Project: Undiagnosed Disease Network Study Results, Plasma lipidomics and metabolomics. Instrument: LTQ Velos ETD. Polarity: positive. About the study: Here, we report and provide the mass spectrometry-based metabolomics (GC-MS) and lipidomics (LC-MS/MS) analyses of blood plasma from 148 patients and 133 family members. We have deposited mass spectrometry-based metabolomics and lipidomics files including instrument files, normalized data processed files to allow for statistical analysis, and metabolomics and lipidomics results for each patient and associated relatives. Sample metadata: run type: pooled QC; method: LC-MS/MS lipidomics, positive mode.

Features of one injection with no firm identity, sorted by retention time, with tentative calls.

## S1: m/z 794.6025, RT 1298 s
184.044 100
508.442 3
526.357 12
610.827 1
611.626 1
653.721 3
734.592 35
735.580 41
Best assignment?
Composition C46H85NO7P+; not identified further. This scan alone may not settle the call.

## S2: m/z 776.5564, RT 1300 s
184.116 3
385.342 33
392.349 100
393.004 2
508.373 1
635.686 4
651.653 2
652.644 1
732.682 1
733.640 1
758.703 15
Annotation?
Ion formula probably C45H79NO7P+.

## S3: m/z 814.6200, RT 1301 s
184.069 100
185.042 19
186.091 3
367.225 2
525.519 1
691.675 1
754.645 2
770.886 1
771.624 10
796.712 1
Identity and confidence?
Ion formula probably C46H87NO8P+. The selected precursor is its M+2 isotope peak.

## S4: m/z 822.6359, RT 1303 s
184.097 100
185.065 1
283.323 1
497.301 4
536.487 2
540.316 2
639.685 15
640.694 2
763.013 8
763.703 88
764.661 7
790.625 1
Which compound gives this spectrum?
Ion formula probably C48H89NO7P+. This scan alone may not settle the call.

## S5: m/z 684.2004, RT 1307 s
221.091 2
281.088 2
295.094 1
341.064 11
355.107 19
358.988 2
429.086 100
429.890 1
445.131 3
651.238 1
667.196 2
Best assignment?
Reads as siloxane background ion. This scan alone may not settle the call.

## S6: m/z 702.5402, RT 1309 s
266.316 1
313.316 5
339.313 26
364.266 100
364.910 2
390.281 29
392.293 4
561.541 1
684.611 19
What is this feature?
Composition C39H77NO7P+; not identified further. This scan alone may not settle the call.

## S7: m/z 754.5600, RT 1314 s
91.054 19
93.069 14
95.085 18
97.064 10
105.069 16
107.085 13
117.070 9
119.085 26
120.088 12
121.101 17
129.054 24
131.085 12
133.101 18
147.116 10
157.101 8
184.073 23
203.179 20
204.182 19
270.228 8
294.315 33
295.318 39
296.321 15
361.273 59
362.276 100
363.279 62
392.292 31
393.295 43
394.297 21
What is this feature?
Fragments with one fitting formula: 157.101 C12H13+, 147.116 C11H15+, 133.101 C10H13+, 131.085 C10H11+, 129.054 C6H9O3+, 121.101 C9H13+, 119.085 C9H11+, 117.070 C9H9+, 107.085 C8H11+, 105.069 C8H9+, 97.064 C6H9O+, 95.085 C7H11+, 93.069 C7H9+, 91.054 C7H7+. Possible markers: 91.054 (benzyl or tropylium).

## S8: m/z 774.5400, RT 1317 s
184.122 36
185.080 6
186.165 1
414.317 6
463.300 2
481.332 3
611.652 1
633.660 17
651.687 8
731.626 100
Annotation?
Ion formula probably C45H77NO7P+. This scan alone may not settle the call. Much of the strong signal is not assigned to this ion.

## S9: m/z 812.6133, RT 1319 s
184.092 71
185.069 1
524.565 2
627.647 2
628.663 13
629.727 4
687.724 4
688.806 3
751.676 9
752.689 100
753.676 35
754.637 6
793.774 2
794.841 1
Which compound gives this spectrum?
Composition C46H87NO8P+; not identified further. This scan alone may not settle the call. Much of the strong signal is not assigned to this ion.

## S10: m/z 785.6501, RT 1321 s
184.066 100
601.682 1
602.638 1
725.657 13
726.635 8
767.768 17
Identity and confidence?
Ion formula probably C45H90N2O6P+.

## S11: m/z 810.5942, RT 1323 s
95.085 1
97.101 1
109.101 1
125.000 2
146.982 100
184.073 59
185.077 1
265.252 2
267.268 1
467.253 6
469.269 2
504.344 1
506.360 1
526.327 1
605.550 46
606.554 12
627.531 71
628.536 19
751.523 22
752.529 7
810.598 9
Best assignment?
Composition C44H86NNaO8P+; not identified further. This scan alone may not settle the call.
Fragment ions: m/z 146.982 C2H5NaO4P+ | m/z 467.253 C23H41NaO6P+ | m/z 605.550 C39H73O4+ | m/z 751.523 C41H77NaO8P+ loss of C3H9N | m/z 810.598 C44H86NNaO8P+ (precursor)

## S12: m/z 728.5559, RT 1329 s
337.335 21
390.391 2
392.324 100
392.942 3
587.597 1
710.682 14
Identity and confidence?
Ion formula probably C41H79NO7P+.

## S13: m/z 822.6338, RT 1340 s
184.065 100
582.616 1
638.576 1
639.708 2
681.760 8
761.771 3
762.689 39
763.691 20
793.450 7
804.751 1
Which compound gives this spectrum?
Composition C48H89NO7P+; not identified further. Class: Glycerophospholipids. This scan alone may not settle the call.

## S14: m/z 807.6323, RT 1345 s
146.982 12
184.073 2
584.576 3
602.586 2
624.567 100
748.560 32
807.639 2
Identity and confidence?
A weak lead: SM 40:2;O2, C45H89N2O6P, [M+Na]+.
Fragment ions: m/z 146.982 C2H5NaO4P+ | m/z 748.560 C42H80NNaO6P+ loss of C3H9N | m/z 807.639 C45H89N2NaO6P+ (precursor)

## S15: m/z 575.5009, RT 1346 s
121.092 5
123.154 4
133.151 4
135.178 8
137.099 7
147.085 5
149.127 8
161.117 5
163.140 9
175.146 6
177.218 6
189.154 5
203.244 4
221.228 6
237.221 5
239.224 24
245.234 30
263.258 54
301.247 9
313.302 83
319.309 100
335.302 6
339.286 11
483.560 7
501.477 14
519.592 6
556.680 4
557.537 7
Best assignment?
Composition C37H67O4+; not identified further. This scan alone may not settle the call.

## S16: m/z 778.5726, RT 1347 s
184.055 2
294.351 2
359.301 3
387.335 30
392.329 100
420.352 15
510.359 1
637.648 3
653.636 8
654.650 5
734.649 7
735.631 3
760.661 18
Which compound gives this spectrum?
Composition C45H81NO7P+; not identified further. Class: Glycerophospholipids. This scan alone may not settle the call.

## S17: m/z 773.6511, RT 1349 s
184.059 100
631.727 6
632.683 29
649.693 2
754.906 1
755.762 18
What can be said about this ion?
Ion formula probably C44H90N2O6P+.

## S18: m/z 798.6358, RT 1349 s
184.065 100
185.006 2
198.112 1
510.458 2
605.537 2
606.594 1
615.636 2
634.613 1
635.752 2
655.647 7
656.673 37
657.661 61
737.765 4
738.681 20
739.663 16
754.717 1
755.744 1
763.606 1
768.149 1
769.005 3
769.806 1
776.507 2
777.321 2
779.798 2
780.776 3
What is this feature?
Ion formula probably C46H89NO7P+. This scan alone may not settle the call.

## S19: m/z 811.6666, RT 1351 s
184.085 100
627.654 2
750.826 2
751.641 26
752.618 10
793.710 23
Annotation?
Probably SM 42:3;O2, C47H91N2O6P, as [M+H]+. This scan alone may not settle the call.
